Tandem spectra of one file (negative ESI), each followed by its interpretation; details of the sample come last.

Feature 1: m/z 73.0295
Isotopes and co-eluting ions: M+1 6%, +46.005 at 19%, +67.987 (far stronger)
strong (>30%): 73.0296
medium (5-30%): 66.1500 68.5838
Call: Ion formula C3H5O2-; adduct and structure open. A better scan would help confirm this. Retention time: 8.1 min. CE 77.

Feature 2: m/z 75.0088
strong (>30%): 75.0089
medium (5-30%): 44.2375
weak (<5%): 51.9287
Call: Ion formula C2H3O3-; adduct and structure open. A better scan would help confirm this. Retention time: 8.0 min. CE 77.

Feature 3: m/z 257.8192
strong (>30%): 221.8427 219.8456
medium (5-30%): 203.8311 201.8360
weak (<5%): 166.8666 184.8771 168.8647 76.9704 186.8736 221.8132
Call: Reads as inorganic or metal-containing ion. Retention time: 8.0 min. CE 77.

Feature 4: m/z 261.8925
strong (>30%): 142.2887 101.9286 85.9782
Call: Reads as inorganic or metal-containing ion. A better scan would help confirm this. Retention time: 8.0 min. CE 77.

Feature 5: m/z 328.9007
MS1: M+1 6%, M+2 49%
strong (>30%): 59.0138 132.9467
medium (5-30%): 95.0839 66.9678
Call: Probably not a sample metabolite as such: salt cluster ion, C4H9O8ClPK2-. Retention time: 8.1 min. CE 77.

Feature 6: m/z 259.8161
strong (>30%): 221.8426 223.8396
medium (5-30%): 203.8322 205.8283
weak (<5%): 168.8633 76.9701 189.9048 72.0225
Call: Reads as inorganic or metal-containing ion. Retention time: 8.0 min. CE 77.

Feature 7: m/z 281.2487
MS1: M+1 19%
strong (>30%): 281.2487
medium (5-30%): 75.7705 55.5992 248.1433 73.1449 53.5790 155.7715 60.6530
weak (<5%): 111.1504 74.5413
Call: Ion formula C18H33O2-; adduct and structure open. A better scan would help confirm this. Retention time: 8.1 min. CE 77.

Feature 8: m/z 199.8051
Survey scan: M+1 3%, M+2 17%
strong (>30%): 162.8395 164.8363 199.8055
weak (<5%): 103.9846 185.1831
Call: Reads as inorganic or metal-containing ion. Retention time: 8.0 min. CE 77.

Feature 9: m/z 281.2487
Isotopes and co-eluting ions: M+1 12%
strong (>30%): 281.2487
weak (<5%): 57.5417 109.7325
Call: Tentative composition C18H33O2-. A better scan would help confirm this. Retention time: 8.0 min. CE 77.

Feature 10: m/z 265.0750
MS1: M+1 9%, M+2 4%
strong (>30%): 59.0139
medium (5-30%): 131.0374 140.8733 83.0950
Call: Tentative composition C10H17O6S-. A better scan would help confirm this. Retention time: 8.1 min. CE 77.
Peaks: 59.0139 C2H3O2-

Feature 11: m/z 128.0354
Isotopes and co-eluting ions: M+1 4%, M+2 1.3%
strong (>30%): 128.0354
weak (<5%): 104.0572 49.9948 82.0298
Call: Ion formula C5H6NO3-; adduct and structure open. Retention time: 8.0 min. CE 77.

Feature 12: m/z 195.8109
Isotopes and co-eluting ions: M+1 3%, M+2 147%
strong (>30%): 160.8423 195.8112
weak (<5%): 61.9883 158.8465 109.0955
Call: Reads as inorganic or metal-containing ion. A better scan would help confirm this. Retention time: 8.0 min. CE 77.

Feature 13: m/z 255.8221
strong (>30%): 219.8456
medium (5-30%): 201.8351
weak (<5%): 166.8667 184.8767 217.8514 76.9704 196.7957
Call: Reads as inorganic or metal-containing ion. Retention time: 8.0 min. CE 77.

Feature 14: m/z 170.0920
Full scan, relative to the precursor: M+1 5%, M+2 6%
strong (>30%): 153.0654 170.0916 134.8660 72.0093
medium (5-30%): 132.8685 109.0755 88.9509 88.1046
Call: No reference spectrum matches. Formula: undetermined. Losses from the precursor: NH3 to 153.0654. Retention time: 8.0 min. CE 77.

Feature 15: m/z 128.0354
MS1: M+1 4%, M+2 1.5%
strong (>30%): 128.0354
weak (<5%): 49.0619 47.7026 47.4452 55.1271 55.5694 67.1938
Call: Ion formula C5H6NO3-; adduct and structure open. A better scan would help confirm this. Retention time: 8.0 min. CE 77.

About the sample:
Organism or sample type: Escherichia coli
Acquired on: Thermo Orbitrap Exploris 240
Sample: time: 4 h; dose: 4x MIC; strain: clinical isolate; material: bacterial cell pellet
Title: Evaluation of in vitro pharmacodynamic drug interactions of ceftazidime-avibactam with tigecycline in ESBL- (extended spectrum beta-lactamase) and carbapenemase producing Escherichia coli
